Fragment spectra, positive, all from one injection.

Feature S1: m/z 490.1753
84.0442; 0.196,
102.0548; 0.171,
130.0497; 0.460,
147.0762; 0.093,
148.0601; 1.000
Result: Probably not a sample metabolite as such: magnesium adduct ion, MgC17H30N4O11+. Elutes at 0.9 min.

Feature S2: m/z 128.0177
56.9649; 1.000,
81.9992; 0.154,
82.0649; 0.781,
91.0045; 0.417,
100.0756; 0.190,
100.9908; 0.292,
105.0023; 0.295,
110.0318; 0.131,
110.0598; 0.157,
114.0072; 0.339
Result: Unknown. Elutes at 1.2 min.

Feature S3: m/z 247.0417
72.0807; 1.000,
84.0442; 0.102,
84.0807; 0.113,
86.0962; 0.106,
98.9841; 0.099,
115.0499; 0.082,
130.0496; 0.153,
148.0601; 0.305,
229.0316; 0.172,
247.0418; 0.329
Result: Candidate ion formulas, none certain: C5H15N2O5S2+ (score 0.16, explains 68%). Mass differences fit H2O to 229.0316. Fragments with one fitting formula: 115.0499 C4H7N2O2+, 84.0442 C4H6NO+. Elutes at 1.2 min.

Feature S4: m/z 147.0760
72.0807; 0.270 "C4H10N+ (CHNO3 lost)",
73.0840; 0.283,
84.0442; 1.000 "C4H6NO+ (CH5NO2 lost)",
84.0806; 0.135,
101.0708; 0.072 "C4H9N2O+ (CH2O2 lost)",
113.1152; 0.125,
130.0497; 0.904 "C5H8NO3+ (NH3 lost)",
130.0860; 0.048,
130.1419; 0.080,
147.0762; 0.057 "precursor"
Result: Likely Glutamine, NC(=O)CCC(N)C(=O)O (C5H10N2O3, [M+H]+). Class: Carboxylic acids and derivatives. Elutes at 0.8 min.
Candidates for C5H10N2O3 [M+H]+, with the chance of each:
- Glutamine, NC(=O)CCC(N)C(=O)O, p=89%
- something else, p=11%

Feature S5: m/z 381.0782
75.0461; 0.051,
104.1072; 0.065,
198.0796; 0.052,
201.0154; 0.167 "C9H6NaO4+",
219.0266; 0.249 "C9H8NaO5+",
227.2540; 0.048,
345.1360; 0.054,
381.0783; 1.000 "precursor"
Result: Tentative composition C15H18NaO10+. Elutes at 0.9 min.

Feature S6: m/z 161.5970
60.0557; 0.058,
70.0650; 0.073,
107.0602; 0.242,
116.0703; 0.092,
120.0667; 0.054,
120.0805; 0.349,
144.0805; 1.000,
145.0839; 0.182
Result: No confident match or formula. Elutes at 1.3 min.

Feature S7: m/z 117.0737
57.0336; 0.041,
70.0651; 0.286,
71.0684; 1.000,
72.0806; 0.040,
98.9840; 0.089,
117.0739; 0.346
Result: Mass differences fit CH2O2 to 71.0684. Elutes at 1.2 min.

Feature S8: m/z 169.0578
100.0246; 0.126,
110.0085; 0.103,
128.0191; 0.646,
146.0104; 0.129,
146.0285; 0.126,
151.0475; 1.000 "C5H8N2NaO2+ (H2O lost)",
152.0315; 0.510 "C5H7NNaO3+ (NH3 lost)",
152.0699; 0.147,
164.0207; 0.069,
169.0585; 0.113 "precursor"
Result: Likely Glutamine, NC(=O)CCC(N)C(=O)O (C5H10N2O3, [M+Na]+). Class: Carboxylic acids and derivatives. Elutes at 1.0 min.
Candidates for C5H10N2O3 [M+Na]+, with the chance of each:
- Glutamine, NC(=O)CCC(N)C(=O)O, p=88%
- something else, p=12%

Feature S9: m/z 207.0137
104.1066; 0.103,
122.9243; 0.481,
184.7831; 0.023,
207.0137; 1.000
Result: Ion formula C5H9KN2NaO3+; adduct and structure open. Another ion of the same compound would help confirm this. Elutes at 0.9 min.

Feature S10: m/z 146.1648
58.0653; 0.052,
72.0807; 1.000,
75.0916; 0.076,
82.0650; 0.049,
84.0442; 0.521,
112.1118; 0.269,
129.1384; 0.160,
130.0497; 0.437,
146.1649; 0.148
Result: Tentatively spermidine, NCCCCNCCCN (C7H19N3, [M+H]+). Elutes at 1.0 min.

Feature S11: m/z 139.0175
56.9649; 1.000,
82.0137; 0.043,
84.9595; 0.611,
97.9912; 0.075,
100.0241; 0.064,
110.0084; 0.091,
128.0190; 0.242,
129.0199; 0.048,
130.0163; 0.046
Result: Reads as inorganic or metal-containing ion. Elutes at 0.8 min.

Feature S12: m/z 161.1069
84.0443; 0.041,
84.0806; 0.052 "C5H10N+ (C5H3N lost)",
101.9497; 0.089,
107.0601; 0.250 "C6H7N2+ (C4H6 lost)",
144.0805; 1.000 "C10H10N+ (NH3 lost)",
161.1069; 0.934 "precursor"
Result: Likely Anatabine, C1=CCC(c2cccnc2)NC1 (C10H12N2, [M+H]+). Elutes at 1.0 min.
Candidates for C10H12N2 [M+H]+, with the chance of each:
- Anatabine, C1=CCC(c2cccnc2)NC1, p=88%
- something else, p=12%

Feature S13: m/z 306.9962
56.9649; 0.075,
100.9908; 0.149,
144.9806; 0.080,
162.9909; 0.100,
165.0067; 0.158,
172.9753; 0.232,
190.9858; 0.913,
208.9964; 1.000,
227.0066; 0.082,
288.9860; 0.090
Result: Probably not a sample metabolite as such: calcium adduct ion, CaC8H11O10+. Elutes at 1.1 min.

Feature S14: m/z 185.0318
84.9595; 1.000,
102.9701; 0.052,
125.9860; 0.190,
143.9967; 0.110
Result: Ion formula C5H10KN2O3+; adduct and structure open. Another ion of the same compound would help confirm this. Some main peaks are unassigned, so the spectrum may be mixed. Elutes at 0.9 min.

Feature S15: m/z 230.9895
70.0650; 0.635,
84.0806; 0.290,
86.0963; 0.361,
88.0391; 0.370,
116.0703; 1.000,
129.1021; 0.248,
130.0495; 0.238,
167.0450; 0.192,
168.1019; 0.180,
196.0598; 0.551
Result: Not annotated. Elutes at 1.3 min.

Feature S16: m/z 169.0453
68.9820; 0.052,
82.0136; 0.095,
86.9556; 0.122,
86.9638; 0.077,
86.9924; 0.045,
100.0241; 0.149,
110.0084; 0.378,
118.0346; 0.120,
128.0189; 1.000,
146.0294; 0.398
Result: Probably not a sample metabolite as such: magnesium adduct ion, MgC5H9N2O3+. Elutes at 0.8 min.

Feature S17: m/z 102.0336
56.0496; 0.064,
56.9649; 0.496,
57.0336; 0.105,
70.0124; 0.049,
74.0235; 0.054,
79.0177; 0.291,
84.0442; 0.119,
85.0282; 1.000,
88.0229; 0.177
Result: Unknown. Elutes at 1.2 min.

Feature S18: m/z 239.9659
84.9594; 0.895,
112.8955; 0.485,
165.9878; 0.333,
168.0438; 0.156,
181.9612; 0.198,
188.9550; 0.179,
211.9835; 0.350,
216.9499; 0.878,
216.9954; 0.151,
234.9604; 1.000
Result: Reads as inorganic or metal-containing ion. Elutes at 0.9 min.

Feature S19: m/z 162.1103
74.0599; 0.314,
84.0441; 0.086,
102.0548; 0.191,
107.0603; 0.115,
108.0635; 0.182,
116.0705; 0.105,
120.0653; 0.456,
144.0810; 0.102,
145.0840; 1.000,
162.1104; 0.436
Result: Ion formula C10H13N2+; adduct and structure open. What was isolated is the M+1 isotope of that ion. Elutes at 1.2 min.

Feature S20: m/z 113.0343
70.0287; 0.287 "C3H4NO+ (HNCO lost)",
95.0238; 0.025 "C4H3N2O+ (H2O lost)",
96.0079; 0.176 "C4H2NO2+ (NH3 lost)",
113.0343; 1.000 "precursor"
Result: Likely Uracil, O=c1cc[nH]c(=O)[nH]1 (C4H4N2O2, [M+H]+). Class: Diazines. Elutes at 1.3 min.
Candidates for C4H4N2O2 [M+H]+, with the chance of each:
- Uracil, O=c1cc[nH]c(=O)[nH]1, p=81%
- something else, p=19%

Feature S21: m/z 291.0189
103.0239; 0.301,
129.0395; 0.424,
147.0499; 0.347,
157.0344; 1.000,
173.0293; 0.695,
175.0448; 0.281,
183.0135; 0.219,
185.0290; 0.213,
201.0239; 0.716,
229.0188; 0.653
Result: No annotation. Elutes at 1.2 min.

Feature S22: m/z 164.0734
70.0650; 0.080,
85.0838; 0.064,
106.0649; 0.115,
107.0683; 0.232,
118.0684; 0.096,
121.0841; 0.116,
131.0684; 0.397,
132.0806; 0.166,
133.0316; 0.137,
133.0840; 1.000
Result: Ion formula C6H14NO2S+; adduct and structure open. Elutes at 1.3 min.

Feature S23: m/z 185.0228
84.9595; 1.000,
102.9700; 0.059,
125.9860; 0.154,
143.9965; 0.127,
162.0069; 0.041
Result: Probably not a sample metabolite as such: calcium adduct ion, CaC5H9N2O3+. Elutes at 0.8 min.

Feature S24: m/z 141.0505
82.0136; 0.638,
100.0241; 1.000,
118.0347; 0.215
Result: Probably not a sample metabolite as such: magnesium adduct ion, MgC4H9N2O2+. Elutes at 0.8 min.

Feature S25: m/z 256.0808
85.0282; 0.222 "C4H5O2+",
114.0548; 0.334 "C5H8NO2+",
115.0387; 0.121 "C5H7O3+",
124.0391; 0.629 "C6H6NO2+",
129.0180; 0.106 "C5H5O4+",
145.0493; 0.093 "C6H9O4+",
155.0811; 1.000,
161.0441; 0.120 "C6H9O5+ (C5H5NO lost)",
189.0390; 0.181 "C7H9O6+ (C4H5N lost)",
203.0546; 0.136 "C8H11O6+ (C3H3N lost)"
Result: Ion formula C11H14NO6+; adduct and structure open. Elutes at 1.2 min.

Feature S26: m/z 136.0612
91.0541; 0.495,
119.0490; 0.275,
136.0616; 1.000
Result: Ion formula C5H6N5+; adduct and structure open. Elutes at 1.3 min.

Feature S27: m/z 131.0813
70.0651; 0.111 "C4H8N+ (CH3NO2 lost)",
84.0443; 0.050 "C4H6NO+ (CH5NO lost)",
85.0475; 0.149,
87.0039; 0.204,
88.0040; 0.148,
88.0229; 0.067,
88.0755; 1.000 "C4H10NO+ (HNCO lost)",
97.0094; 0.087,
113.9634; 0.056,
131.0811; 0.080 "precursor"
Result: Likely morpholine-4-carboxamide, NC(=O)N1CCOCC1 (C5H10N2O2, [M+H]+). Elutes at 1.4 min.
Candidates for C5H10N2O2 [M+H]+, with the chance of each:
- morpholine-4-carboxamide, NC(=O)N1CCOCC1, p=75%
- 4-(hydroxymethyl)-5-methylimidazolidin-2-one, CC1NC(=O)NC1CO, p=3%
- something else, p=22%

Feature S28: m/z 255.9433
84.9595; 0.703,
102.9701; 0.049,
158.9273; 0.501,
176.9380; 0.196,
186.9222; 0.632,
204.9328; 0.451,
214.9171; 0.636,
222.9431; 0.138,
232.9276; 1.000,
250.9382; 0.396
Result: Reads as inorganic or metal-containing ion. Elutes at 0.8 min.

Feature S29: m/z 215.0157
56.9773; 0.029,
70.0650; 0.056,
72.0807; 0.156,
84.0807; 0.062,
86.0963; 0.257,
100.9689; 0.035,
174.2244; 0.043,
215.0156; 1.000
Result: Unknown. Elutes at 1.3 min.

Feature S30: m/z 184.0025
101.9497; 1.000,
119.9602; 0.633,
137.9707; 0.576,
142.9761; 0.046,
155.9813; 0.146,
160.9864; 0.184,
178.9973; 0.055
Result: Reads as inorganic or metal-containing ion. Elutes at 1.1 min.

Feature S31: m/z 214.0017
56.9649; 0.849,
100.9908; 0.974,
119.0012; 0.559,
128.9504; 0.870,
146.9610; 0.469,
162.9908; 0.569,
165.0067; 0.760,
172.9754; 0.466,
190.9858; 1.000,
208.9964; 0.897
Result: Reads as inorganic or metal-containing ion. Elutes at 1.1 min.

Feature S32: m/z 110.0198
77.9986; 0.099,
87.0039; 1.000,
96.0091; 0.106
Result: Probably not a sample metabolite as such: magnesium adduct ion, MgC2H4N3O+. A better scan would help confirm this. Elutes at 1.4 min.

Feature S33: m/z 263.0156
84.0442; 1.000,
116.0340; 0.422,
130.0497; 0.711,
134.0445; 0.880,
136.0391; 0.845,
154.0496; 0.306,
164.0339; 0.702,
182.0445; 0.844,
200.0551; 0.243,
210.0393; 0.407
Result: Tentative composition C7H12KO8+. Another ion of the same compound would help confirm this. Some main peaks are unassigned, so the spectrum may be mixed. Elutes at 1.2 min.

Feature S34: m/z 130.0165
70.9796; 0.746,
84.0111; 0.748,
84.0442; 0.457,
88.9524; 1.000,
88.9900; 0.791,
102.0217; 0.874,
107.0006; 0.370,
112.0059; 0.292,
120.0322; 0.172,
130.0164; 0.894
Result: Mass differences fit H2O to 112.0059, CO to 102.0217, CH2O2 to 84.0111. Elutes at 0.8 min.

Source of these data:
Source: Nicotiana benthamiana
Mass spectrometer: Q Exactive
Preparation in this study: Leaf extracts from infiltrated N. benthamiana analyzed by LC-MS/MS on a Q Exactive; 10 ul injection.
Run details: treatment: no labeled substrate; material: leaf; genotype: expressing PmSPS1 and PmSPS2
Data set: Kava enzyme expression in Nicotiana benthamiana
